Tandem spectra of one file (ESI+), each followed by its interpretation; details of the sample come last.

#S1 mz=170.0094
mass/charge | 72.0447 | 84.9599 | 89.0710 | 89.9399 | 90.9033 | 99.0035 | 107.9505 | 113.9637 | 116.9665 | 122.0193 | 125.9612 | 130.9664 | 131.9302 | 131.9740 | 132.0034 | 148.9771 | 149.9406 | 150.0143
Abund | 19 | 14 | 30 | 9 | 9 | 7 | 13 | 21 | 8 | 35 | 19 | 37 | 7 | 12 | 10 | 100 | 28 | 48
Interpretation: Reads as inorganic or metal-containing ion. Estimated probability 0.65. RT 29 s.

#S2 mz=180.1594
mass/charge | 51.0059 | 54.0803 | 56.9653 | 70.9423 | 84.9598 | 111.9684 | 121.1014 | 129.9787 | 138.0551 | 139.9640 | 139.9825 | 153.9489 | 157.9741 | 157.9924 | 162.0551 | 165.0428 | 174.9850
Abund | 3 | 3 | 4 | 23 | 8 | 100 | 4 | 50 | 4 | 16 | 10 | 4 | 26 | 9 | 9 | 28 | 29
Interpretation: Reads as inorganic or metal-containing ion. Estimated probability 0.80. RT 36 s.

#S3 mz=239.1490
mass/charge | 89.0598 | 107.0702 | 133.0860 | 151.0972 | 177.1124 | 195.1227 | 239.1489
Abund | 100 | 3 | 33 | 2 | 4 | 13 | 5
label | C4H9O2+ from *CCOCCO | - | C6H13O3+ from *CCOCCOCCO | - | - | C8H19O5+ (loss of C2H4O) | C10H23O6+ precursor
Interpretation: Likely pentaethylene glycol, OCCOCCOCCOCCOCCO (C10H22O6, [M+H]+). Estimated probability 0.90. RT 35 s.
Chance of each structure for C10H22O6 [M+H]+: 90% pentaethylene glycol, OCCOCCOCCOCCOCCO; 10% other

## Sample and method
Study organism: Homo sapiens
Acquired on: Q Exactive
Study design: Evaluation dataset for a computational Kendrick mass filter that removes oligomer (polymer) ions from mass spectra. Runs include plasma reference material, plasma spiked with polyethylene glycol or swab extract, and the polymer and swab extract alone.
Preparation in this study: DDA LC-MS/MS on Q Exactive; plasma (NIST SRM 1950) alone or spiked with PEG or swab extract.
Method: DDA, Q Exactive
Study: KendrickMassFilter EvaluationDataset PUBLIC
Repository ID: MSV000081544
